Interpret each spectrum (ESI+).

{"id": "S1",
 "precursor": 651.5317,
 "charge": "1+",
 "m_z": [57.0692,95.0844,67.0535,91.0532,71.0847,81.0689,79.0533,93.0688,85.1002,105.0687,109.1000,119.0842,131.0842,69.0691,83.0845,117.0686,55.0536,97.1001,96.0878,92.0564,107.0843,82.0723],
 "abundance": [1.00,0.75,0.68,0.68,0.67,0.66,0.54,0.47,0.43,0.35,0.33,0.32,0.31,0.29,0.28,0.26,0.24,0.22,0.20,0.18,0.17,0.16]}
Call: Ion formula probably C43H71O4+. Retention time: 15.9 min.
Assigned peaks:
- m/z 55.0536 C4H7+
- m/z 57.0692 C4H9+
- m/z 67.0535 C5H7+
- m/z 69.0691 C5H9+
- m/z 71.0847 C5H11+
- m/z 79.0533 C6H7+
- m/z 81.0689 C6H9+
- m/z 83.0845 C6H11+
- m/z 85.1002 C6H13+
- m/z 91.0532 C7H7+
- m/z 93.0688 C7H9+
- m/z 95.0844 C7H11+
- m/z 97.1001 C7H13+
- m/z 105.0687 C8H9+
- m/z 107.0843 C8H11+
- m/z 109.1000 C8H13+
- m/z 117.0686 C9H9+
- m/z 119.0842 C9H11+
- m/z 131.0842 C10H11+

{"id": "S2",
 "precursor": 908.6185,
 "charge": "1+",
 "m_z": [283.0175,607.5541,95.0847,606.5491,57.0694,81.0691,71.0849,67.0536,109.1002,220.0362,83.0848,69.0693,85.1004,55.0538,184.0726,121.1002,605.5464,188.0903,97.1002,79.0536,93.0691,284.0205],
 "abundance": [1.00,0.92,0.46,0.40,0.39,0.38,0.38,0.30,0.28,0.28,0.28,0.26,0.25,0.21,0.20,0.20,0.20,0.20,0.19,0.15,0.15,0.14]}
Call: Likely formula C47H90NO13P ([M+H]+, ion C47H91NO13P+). A better scan would help confirm this. Retention time: 15.9 min.
Structure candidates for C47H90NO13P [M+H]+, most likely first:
- CCCCCCCCC=CCCCCCCCC(=O)OC(COC(=O)CCCCCCCCCCCCCCCCC)COP(=O)(O)OCCNCC1(O)OCC(O)C(O)C1O (in silico) (0.14)
- not listed (0.86)
Assigned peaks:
- m/z 55.0538 C4H7+
- m/z 57.0694 C4H9+
- m/z 67.0536 C5H7+
- m/z 69.0693 C5H9+
- m/z 71.0849 C5H11+
- m/z 79.0536 C6H7+
- m/z 81.0691 C6H9+
- m/z 83.0848 C6H11+
- m/z 85.1004 C6H13+
- m/z 93.0691 C7H9+
- m/z 95.0847 C7H11+
- m/z 97.1002 C7H13+
- m/z 109.1002 C8H13+
- m/z 121.1002 C9H13+
- m/z 184.0726 C5H15NO4P+
- m/z 188.0903 C8H14NO4+
- m/z 220.0362 C7H11NO5P+
- m/z 605.5464 C39H73O4+

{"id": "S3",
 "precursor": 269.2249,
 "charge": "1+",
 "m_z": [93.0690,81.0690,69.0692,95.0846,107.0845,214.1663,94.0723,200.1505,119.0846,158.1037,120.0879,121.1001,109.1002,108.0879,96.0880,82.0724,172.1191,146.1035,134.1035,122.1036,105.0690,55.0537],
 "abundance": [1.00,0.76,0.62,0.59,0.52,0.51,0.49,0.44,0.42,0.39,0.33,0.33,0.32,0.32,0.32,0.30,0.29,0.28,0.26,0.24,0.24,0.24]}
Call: Ion formula probably C20H29+. May be an in-source fragment. Retention time: 15.9 min.
Assigned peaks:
- m/z 55.0537 C4H7+
- m/z 69.0692 C5H9+
- m/z 81.0690 C6H9+
- m/z 93.0690 C7H9+
- m/z 95.0846 C7H11+
- m/z 105.0690 C8H9+
- m/z 107.0845 C8H11+
- m/z 109.1002 C8H13+
- m/z 119.0846 C9H11+
- m/z 121.1001 C9H13+

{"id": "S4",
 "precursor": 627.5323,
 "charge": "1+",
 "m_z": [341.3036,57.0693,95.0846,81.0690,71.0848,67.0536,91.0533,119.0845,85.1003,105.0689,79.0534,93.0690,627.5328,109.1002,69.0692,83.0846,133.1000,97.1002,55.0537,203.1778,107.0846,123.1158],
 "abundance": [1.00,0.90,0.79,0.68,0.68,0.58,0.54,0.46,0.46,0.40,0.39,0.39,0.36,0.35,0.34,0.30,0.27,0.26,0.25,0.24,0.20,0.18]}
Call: Ion formula probably C41H71O4+. Retention time: 16.0 min.
Assigned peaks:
- m/z 55.0537 C4H7+
- m/z 57.0693 C4H9+
- m/z 67.0536 C5H7+
- m/z 69.0692 C5H9+
- m/z 71.0848 C5H11+
- m/z 79.0534 C6H7+
- m/z 81.0690 C6H9+
- m/z 83.0846 C6H11+
- m/z 85.1003 C6H13+
- m/z 91.0533 C7H7+
- m/z 93.0690 C7H9+
- m/z 95.0846 C7H11+
- m/z 97.1002 C7H13+
- m/z 105.0689 C8H9+
- m/z 107.0846 C8H11+
- m/z 109.1002 C8H13+
- m/z 119.0845 C9H11+
- m/z 123.1158 C9H15+
- m/z 133.1000 C10H13+
- m/z 203.1778 C15H23+
- m/z 341.3036 C21H41O3+
- m/z 627.5328 C41H71O4+ precursor

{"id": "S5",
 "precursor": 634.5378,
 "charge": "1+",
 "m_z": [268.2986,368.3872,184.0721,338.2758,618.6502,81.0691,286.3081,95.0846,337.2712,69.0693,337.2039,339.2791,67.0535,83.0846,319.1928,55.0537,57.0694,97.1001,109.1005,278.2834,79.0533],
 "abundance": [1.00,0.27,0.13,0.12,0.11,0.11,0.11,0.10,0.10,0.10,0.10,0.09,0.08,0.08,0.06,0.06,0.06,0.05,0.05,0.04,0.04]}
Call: Ion formula probably C39H72NO5+. Retention time: 15.9 min.
Assigned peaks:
- m/z 55.0537 C4H7+
- m/z 57.0694 C4H9+
- m/z 67.0535 C5H7+
- m/z 69.0693 C5H9+
- m/z 79.0533 C6H7+
- m/z 81.0691 C6H9+
- m/z 83.0846 C6H11+
- m/z 95.0846 C7H11+
- m/z 97.1001 C7H13+
- m/z 109.1005 C8H13+
- m/z 184.0721 C9H12O4+•
- m/z 268.2986 C18H38N+
- m/z 278.2834 C19H36N+
- m/z 286.3081 C18H40NO+
- m/z 337.2712 C21H37O3+
- m/z 368.3872 C24H50NO+

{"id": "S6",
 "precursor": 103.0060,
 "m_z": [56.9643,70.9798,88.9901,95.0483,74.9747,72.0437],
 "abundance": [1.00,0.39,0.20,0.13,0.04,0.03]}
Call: Likely inorganic or metal-containing ion. Retention time: 15.9 min.

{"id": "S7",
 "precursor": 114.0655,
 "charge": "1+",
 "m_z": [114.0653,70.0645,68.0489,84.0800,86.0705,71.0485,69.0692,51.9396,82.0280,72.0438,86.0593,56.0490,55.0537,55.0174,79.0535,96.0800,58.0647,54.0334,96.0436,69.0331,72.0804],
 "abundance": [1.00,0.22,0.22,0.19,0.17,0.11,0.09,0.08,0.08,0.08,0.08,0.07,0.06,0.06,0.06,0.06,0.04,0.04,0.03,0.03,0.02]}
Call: Likely formula C4H7N3O ([M+H]+, ion C4H8N3O+). Retention time: 15.9 min.

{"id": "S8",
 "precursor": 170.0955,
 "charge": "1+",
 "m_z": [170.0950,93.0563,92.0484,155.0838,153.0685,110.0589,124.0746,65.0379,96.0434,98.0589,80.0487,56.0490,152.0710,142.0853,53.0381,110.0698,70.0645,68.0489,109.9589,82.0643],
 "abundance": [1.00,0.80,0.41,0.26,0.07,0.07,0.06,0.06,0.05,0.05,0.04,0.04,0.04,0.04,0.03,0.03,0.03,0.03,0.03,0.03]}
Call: Ion formula C12H12N+; adduct and structure open. A better scan would help confirm this. Retention time: 16.0 min.
Assigned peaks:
- m/z 53.0381 C4H5+
- m/z 56.0490 C3H6N+
- m/z 65.0379 C5H5+
- m/z 80.0487 C5H6N+ (loss of C7H6)
- m/z 92.0484 C6H6N+ (loss of C6H6)
- m/z 93.0563 C6H7N+•
- m/z 153.0685 C12H9+ (loss of NH3)
- m/z 170.0950 C12H12N+ precursor

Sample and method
Mass spectrometer: Orbitrap Fusion Lumos
Method: C18 HSS T3, positive mode
Run type: blank
Project: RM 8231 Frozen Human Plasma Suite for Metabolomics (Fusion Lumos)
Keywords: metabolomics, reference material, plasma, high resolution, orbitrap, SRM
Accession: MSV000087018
